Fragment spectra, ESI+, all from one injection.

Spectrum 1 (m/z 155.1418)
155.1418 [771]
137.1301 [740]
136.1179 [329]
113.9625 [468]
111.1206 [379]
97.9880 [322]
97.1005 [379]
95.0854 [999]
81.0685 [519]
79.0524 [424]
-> Best ion formula, uncertain: C10H19O+. Retention time: 220 s.

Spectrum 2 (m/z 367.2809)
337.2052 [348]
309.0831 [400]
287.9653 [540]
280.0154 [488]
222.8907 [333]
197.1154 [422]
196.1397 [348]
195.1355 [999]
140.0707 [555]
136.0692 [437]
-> Best ion formula, uncertain: C20H40NaO4+. This ion alone may not settle the call. Much of the strong signal is not assigned to this ion. Retention time: 231 s.

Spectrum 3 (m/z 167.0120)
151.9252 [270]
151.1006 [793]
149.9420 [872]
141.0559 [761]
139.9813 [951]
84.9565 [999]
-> Probably not a sample metabolite as such: calcium adduct ion, CaC5H7N2O2+. A better scan would help confirm this. Retention time: 115 s.

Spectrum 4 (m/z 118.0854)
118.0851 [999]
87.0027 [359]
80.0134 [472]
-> Best ion formula, uncertain: C5H12NO2+. A better scan would help confirm this. Retention time: 209 s.

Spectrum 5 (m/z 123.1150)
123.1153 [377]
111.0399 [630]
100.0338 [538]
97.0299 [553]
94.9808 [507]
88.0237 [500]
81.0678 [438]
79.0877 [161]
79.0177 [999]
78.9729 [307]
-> Precursor loses C3H6 to 81.0678. No confident formula. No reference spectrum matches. Retention time: 202 s.

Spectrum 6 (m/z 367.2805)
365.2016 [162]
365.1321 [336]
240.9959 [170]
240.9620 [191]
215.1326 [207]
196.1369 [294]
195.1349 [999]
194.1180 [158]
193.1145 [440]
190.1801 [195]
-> Best ion formula, uncertain: C20H40NaO4+. This ion alone may not settle the call. Much of the strong signal is not assigned to this ion. Retention time: 230 s.

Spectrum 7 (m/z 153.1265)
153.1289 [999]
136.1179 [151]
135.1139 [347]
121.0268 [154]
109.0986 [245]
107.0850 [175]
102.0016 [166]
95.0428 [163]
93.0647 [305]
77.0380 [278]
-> Precursor loses C2H6O to 107.0850. No confident formula. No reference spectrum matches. Retention time: 211 s.

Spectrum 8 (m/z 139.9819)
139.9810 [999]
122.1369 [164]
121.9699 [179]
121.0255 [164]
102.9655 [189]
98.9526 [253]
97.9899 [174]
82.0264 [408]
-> Likely inorganic or metal-containing ion. A better scan would help confirm this. Retention time: 140 s.

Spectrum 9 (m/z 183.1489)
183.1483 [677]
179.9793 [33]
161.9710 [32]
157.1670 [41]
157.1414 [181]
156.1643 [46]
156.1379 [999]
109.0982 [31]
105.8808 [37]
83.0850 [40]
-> C10H19N2O+; most likely C10H18N2O as [M+H]+. No structure assigned. A better scan would help confirm this. Retention time: 203 s.
Peak formulas, by exact mass: m/z 183.1483 C10H19N2O+ (precursor); m/z 156.1379 C9H18NO+ (HCN lost)

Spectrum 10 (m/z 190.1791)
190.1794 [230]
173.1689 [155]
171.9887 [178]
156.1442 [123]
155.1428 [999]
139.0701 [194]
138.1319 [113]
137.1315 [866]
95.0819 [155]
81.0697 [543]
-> The ion is C10H24NO2+. A better scan would help confirm this. Retention time: 223 s.
Peak formulas, by exact mass: m/z 190.1794 C10H24NO2+ (precursor); m/z 155.1428 C10H19O+ (H2O + NH3 lost); m/z 137.1315 C10H17+ (2 H2O + NH3 lost); m/z 81.0697 C6H9+ (C4H15NO2 lost)

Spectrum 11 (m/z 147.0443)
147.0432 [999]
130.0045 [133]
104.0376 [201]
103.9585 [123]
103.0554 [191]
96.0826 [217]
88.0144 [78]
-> Best ion formula, uncertain: C9H7O2+. Retention time: 234 s.

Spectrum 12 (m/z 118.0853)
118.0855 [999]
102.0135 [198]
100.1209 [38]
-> The ion is C5H12NO2+. A better scan would help confirm this. Retention time: 132 s.

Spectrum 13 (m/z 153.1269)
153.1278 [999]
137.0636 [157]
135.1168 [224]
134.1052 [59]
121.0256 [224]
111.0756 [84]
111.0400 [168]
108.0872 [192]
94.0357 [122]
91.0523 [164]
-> C10H17O+; most likely C10H16O as [M+H]+. No structure assigned. Retention time: 211 s.

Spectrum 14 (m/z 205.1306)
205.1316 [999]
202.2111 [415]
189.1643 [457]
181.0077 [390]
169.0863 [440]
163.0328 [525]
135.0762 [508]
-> Best ion formula, uncertain: C10H18N2NaO+. A better scan would help confirm this. Retention time: 208 s.

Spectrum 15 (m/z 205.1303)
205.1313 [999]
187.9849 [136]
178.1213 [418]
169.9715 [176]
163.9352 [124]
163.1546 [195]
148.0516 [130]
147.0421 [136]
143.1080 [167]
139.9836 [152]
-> Best ion formula, uncertain: C10H18N2NaO+. A better scan would help confirm this. Retention time: 200 s.

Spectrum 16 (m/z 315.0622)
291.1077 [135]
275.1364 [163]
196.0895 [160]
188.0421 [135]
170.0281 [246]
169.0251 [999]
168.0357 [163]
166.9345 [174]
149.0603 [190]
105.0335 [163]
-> Best ion formula, uncertain: C18H12NaO4+. This ion alone may not settle the call. Retention time: 196 s.

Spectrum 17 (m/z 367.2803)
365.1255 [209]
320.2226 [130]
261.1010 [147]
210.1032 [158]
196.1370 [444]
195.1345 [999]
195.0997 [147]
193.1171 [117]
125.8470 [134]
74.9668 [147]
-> Best ion formula, uncertain: C20H40NaO4+. This ion alone may not settle the call. Much of the strong signal is not assigned to this ion. Retention time: 228 s.

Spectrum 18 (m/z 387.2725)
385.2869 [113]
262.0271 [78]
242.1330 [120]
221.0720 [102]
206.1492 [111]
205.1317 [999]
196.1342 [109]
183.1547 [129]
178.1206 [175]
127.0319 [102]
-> The ion is C20H36N4NaO2+. A better scan would help confirm this. Retention time: 204 s.
Peak formulas, by exact mass: m/z 196.1342 C11H18NO2+ (C9H18N3Na lost); m/z 178.1206 C9H17NNaO+

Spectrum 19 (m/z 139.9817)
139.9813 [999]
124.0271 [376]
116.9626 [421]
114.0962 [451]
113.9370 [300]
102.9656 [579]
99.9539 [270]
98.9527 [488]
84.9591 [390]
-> Likely inorganic or metal-containing ion. A better scan would help confirm this. Retention time: 108 s.

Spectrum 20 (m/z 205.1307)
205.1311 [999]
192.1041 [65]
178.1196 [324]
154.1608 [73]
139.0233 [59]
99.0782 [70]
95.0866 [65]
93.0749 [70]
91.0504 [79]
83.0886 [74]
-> Best ion formula, uncertain: C10H18N2NaO+. A better scan would help confirm this. Retention time: 204 s.

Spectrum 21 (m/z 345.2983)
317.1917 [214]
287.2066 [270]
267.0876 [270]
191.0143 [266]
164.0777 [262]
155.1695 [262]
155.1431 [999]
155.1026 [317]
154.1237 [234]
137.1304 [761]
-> The ion is C20H41O4+. A better scan would help confirm this. Much of the strong signal is not assigned to this ion. Retention time: 229 s.

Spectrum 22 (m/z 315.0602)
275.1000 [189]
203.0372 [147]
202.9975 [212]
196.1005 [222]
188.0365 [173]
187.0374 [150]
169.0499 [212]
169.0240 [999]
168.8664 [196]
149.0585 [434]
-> Best ion formula, uncertain: C18H12NaO4+. This ion alone may not settle the call. Much of the strong signal is not assigned to this ion. Retention time: 195 s.

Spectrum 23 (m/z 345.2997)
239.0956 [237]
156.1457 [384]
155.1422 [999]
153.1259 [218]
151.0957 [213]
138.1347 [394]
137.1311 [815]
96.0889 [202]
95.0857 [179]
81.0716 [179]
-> The ion is C20H41O4+. Much of the strong signal is not assigned to this ion. Retention time: 225 s.

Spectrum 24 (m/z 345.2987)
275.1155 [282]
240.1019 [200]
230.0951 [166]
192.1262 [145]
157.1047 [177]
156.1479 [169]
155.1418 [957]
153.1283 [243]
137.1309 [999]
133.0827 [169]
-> Best ion formula, uncertain: C20H41O4+. Much of the strong signal is not assigned to this ion. Retention time: 227 s.

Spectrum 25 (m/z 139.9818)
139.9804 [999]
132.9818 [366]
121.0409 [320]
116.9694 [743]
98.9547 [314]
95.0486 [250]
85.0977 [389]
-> Likely inorganic or metal-containing ion. A better scan would help confirm this. Retention time: 136 s.

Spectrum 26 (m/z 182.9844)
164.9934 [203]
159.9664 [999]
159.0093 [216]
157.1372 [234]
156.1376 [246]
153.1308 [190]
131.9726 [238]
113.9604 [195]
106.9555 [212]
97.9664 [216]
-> Likely inorganic or metal-containing ion. A better scan would help confirm this. Retention time: 181 s.

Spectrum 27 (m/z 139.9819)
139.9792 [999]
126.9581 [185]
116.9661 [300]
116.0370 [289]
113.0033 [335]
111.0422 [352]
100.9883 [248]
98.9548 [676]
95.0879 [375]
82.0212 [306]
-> Likely inorganic or metal-containing ion. A better scan would help confirm this. Retention time: 174 s.

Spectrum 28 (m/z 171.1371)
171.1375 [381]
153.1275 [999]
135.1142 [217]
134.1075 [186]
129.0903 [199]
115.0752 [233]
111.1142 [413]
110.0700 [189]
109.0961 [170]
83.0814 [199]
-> C10H19O2+; most likely C10H18O2 as [M+H]+. No structure assigned. Retention time: 207 s.

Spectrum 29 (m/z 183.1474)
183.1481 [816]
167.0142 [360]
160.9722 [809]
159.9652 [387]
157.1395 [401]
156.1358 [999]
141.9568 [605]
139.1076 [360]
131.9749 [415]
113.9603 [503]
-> Precursor loses HCN to 156.1358. No confident formula. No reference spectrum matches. Retention time: 217 s.

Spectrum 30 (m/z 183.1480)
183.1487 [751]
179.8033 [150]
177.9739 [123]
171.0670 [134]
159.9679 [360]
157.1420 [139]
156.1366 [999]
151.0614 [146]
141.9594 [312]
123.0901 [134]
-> The ion is C10H19N2O+. A better scan would help confirm this. Much of the strong signal is not assigned to this ion. Retention time: 200 s.

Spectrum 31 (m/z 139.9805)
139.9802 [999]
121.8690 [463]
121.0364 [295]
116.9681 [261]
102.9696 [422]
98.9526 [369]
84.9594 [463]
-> Likely inorganic or metal-containing ion. A better scan would help confirm this. Retention time: 146 s.

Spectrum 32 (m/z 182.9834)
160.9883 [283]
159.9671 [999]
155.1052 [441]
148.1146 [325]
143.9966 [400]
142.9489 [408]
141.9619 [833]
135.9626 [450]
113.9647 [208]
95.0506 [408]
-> Likely inorganic or metal-containing ion. A better scan would help confirm this. Retention time: 163 s.

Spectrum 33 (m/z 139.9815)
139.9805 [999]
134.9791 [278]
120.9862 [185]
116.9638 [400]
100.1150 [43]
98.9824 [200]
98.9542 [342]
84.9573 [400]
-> Likely inorganic or metal-containing ion. A better scan would help confirm this. Retention time: 120 s.

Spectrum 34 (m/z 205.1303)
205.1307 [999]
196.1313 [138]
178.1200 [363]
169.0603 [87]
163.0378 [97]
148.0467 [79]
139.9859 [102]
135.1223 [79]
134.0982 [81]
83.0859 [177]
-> Best ion formula, uncertain: C10H18N2NaO+. A better scan would help confirm this. Retention time: 201 s.

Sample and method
Species named by the depositors: Homo sapiens
Acquired on: maXis
Preparation in this study: Products extracted in 50:50 ethanol/water, dried, resuspended with internal standards (fluconazole, amitriptyline); UPLC C18 column, maXis Q-TOF, positive ESI, data-dependent MS/MS, m/z 80-2000.
Material: personal beauty product
Method: UPLC-Q-TOF maXis positive mode
Dataset: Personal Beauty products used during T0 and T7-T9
